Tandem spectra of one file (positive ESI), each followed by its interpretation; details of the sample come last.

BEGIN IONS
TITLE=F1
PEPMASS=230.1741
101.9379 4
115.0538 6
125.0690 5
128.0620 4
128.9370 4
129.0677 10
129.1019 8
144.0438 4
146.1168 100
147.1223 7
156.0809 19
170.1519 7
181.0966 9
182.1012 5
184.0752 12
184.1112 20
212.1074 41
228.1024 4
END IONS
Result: Assigned ions: 170.1519 C10H20NO+, 146.1168 C7H16NO2+, 115.0538 C9H7+. C12H24NO3+; most likely C12H23NO3 as [M+H]+. No structure assigned. Confidence 0.77. Retention time: 444 s.

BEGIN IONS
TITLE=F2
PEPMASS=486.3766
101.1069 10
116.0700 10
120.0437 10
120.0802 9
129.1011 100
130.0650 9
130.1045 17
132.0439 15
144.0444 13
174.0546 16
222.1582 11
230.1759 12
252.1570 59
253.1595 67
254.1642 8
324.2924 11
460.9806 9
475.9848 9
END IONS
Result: Best ion formula, uncertain: C27H52NO6+. A better scan would help confirm this. Confidence 0.75. Retention time: 442 s.

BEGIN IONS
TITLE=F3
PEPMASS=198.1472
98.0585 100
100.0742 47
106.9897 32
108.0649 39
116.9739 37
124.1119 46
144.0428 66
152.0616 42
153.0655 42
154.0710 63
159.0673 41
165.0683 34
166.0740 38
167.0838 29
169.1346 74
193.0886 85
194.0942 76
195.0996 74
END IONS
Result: Assigned ions: 124.1119 C8H14N+, 100.0742 C5H10NO+, 98.0585 C5H8NO+. Best ion formula, uncertain: C11H20NO2+. Much of the strong signal is not assigned to this ion. Retention time: 445 s.

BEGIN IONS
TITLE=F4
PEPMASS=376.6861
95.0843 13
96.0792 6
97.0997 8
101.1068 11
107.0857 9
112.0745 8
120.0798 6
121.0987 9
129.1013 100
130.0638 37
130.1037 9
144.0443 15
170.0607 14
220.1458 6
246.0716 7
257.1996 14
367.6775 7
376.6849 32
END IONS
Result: Low-mass fragments fit 107.0857 C8H11+, 101.1068 C5H13N2+, 97.0997 C7H13+. Retention time: 464 s.

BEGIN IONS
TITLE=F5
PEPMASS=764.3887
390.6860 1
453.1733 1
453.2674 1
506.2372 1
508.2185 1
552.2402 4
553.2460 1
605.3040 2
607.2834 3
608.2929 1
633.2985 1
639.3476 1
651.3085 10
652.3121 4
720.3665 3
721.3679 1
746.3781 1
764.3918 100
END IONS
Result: C37H55N7NaO9+; most likely C37H55N7O9 as [M+Na]+. No structure assigned. Confidence 0.77. Retention time: 467 s.

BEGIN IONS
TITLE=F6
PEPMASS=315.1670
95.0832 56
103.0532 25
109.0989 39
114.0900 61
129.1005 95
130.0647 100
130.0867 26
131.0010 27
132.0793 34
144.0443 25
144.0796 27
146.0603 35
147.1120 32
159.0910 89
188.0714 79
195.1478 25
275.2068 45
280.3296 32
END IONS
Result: Main product ions: 159.0910 C10H11N2+, 130.0647 C9H8N+. Best ion formula, uncertain: C18H23N2O3+. Confidence 0.57. Retention time: 474 s.
Chance of each structure: Streptomycindole, CCC(C)=CCC(=O)NC(Cc1c[nH]c2ccccc12)C(=O)O as [M+H]+: 0.06; O=C(CCC1CCC1)NC(Cc1c[nH]c2ccccc12)C(=O)O as [M+H]+: 0.05; CC(O)CCCCC(=O)NC(Cc1c[nH]c2ccccc12)C(=O)O as [M+H-H2O]+ (in silico): 0.03; other: 0.86

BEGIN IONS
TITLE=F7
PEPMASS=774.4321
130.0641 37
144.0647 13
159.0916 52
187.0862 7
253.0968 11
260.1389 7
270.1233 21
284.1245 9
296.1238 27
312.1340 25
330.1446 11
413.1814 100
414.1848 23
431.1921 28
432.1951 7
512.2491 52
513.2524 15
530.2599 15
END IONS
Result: Fragment formulas: 187.0862 C11H11N2O+, 159.0916 C10H11N2+, 144.0647 C6H10NO3+, 130.0641 C9H8N+. C38H60N7O10+; most likely C38H59N7O10 as [M+H]+. No structure assigned. Confidence 0.80. Retention time: 446 s.

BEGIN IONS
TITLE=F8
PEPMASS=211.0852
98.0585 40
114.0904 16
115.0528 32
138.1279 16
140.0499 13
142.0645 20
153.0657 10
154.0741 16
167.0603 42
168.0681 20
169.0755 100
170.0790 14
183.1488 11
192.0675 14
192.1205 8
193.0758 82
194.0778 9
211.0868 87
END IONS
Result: Precursor loses H2O to 193.0758, C2H2O to 169.0755. Fragments: 193.0758 C13H9N2+, 169.0755 C11H9N2+. [M+H]+ of C13H10N2O, probably 1-acetyl beta carboline, CC(=O)c1nccc2c1[nH]c1ccccc12. Confidence 0.89. Retention time: 440 s.
Chance of each structure for C13H10N2O [M+H]+: 1-acetyl beta carboline, CC(=O)c1nccc2c1[nH]c1ccccc12: 0.89; other: 0.11

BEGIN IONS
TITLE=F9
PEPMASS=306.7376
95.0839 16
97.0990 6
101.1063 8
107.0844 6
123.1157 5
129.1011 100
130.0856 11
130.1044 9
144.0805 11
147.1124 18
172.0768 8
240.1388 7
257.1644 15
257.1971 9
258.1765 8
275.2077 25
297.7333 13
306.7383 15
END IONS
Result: Low-mass fragments fit 101.1063 C5H13N2+, 97.0990 C7H13+. Retention time: 443 s.

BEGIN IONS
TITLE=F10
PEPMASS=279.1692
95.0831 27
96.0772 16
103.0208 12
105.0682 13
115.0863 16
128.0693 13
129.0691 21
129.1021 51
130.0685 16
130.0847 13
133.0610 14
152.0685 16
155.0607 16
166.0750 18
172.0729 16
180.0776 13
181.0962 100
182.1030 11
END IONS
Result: Low-mass fragments fit 115.0863 C5H11N2O+. Candidate ion formulas, none certain: C15H23N2O3+, score 0.42. Retention time: 435 s.

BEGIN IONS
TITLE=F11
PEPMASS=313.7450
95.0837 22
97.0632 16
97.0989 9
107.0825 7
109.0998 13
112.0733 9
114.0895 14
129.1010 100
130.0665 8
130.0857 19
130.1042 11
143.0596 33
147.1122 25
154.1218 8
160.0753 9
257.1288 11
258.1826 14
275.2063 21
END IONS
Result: Low-mass fragments fit 97.0989 C7H13+. Retention time: 464 s.

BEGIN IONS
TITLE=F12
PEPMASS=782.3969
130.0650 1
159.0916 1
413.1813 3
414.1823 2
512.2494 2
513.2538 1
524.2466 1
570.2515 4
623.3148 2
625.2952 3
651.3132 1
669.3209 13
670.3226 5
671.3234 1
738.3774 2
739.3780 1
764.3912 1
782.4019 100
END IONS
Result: Fragments: 764.3912 C37H55N7NaO9+, 159.0916 C10H11N2+, 130.0650 C9H8N+. Best ion formula, uncertain: C37H57N7NaO10+. Confidence 0.52. Retention time: 430 s.

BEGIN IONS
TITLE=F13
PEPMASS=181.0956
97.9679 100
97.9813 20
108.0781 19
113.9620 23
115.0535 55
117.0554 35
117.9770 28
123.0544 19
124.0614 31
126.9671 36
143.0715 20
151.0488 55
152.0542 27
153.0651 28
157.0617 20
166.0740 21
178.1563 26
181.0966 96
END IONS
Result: Precursor loses C2H4 to 153.0651. Best ion formula, uncertain: C9H13N2O2+. This spectrum alone may not be enough to confirm it. Much of the strong signal is not assigned to this ion. Retention time: 473 s.

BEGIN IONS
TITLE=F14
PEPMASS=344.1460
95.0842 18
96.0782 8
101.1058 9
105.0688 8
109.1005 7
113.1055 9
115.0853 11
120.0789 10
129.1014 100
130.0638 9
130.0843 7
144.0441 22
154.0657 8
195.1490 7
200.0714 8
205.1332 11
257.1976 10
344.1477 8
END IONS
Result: Low-mass fragments fit 115.0853 C5H11N2O+, 113.1055 C6H13N2+, 101.1058 C5H13N2+. Retention time: 439 s.

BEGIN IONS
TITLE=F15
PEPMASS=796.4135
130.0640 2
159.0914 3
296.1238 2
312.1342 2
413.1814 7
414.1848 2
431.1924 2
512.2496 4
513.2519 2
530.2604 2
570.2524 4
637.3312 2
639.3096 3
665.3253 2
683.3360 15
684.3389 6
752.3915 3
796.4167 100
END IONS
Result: C38H59N7NaO10+; most likely C38H59N7O10 as [M+Na]+. No structure assigned. This ion alone may not settle the call. Confidence 0.75. Retention time: 446 s.

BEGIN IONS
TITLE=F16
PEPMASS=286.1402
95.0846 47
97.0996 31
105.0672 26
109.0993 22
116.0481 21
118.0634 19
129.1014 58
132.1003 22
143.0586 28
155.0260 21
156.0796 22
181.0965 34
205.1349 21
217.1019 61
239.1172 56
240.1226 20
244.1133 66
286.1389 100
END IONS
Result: The ion is C15H21NNaO3+. This ion alone may not settle the call. Much of the strong signal is not assigned to this ion. Retention time: 468 s.

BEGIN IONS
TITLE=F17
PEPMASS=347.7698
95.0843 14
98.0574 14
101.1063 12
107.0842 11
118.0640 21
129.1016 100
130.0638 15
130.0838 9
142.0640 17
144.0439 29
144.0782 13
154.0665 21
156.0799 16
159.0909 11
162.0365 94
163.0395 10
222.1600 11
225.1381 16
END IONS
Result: Low-mass fragments fit 101.1063 C5H13N2+. Retention time: 471 s.

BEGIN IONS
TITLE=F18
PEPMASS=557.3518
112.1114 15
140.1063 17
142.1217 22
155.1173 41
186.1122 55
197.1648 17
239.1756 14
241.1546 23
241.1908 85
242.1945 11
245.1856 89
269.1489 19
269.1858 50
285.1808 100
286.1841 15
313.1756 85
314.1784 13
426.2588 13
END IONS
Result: C27H49N4O8+; most likely C27H48N4O8 as [M+H]+. No structure assigned. Confidence 0.79. Retention time: 468 s.

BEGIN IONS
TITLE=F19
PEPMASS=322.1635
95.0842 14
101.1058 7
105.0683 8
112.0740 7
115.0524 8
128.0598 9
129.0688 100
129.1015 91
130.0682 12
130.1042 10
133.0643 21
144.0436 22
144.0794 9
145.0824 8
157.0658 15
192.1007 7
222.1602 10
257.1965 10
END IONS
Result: Low-mass fragments fit 101.1058 C5H13N2+. Retention time: 441 s.

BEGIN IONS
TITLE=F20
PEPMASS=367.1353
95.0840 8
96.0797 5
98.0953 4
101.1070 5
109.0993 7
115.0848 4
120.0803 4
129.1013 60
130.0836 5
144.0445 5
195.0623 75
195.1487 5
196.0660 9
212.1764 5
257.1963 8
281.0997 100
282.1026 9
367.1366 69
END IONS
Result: Unassigned. Retention time: 456 s.

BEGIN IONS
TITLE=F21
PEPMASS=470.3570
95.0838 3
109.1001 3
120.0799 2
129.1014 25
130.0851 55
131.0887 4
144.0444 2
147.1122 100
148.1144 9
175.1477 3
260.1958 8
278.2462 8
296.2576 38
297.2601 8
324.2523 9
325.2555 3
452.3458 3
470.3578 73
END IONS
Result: Main product ions: 296.2576 C18H34NO2+, 147.1122 C6H15N2O2+, 130.0851 C6H12NO2+. Best ion formula, uncertain: C25H48N3O5+. Confidence 0.54. Retention time: 476 s.

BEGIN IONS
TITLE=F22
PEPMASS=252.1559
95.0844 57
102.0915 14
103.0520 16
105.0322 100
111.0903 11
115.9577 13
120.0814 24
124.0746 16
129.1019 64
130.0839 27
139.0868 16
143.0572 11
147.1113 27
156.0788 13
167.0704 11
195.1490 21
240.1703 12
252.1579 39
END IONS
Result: No confident match or formula. Retention time: 438 s.

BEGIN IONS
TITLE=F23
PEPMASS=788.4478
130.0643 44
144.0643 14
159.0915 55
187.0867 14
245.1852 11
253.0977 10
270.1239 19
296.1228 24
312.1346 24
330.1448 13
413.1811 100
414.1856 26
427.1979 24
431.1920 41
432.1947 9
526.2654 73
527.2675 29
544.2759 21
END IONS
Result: Assigned ions: 544.2759 C27H38N5O7+, 159.0915 C10H11N2+, 144.0643 C6H10NO3+, 130.0643 C9H8N+. Best ion formula, uncertain: C39H62N7O10+. Confidence 0.63. Retention time: 465 s.

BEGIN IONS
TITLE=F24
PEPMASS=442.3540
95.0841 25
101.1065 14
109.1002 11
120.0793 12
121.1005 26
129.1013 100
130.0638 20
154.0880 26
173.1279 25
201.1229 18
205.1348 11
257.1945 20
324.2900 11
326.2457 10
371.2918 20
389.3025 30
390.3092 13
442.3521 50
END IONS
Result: Best ion formula, uncertain: C25H48NO5+. A better scan would help confirm this. Confidence 0.69. Retention time: 450 s.

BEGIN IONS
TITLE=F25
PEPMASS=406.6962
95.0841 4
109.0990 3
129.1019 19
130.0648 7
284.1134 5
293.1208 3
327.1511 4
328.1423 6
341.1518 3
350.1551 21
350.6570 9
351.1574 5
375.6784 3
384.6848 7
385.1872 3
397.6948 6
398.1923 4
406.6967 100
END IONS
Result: Unassigned. Retention time: 453 s.

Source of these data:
Source: Photorhabdus or Xenorhabdus
Mass spectrometer: impact
Preparation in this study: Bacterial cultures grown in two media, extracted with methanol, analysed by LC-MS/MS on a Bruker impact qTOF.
Extract: methanol
Method: Bruker impact qTOF LC-MS/MS
Material: bacterial culture extract
Project: PhotoXeno Thai screen
Tags: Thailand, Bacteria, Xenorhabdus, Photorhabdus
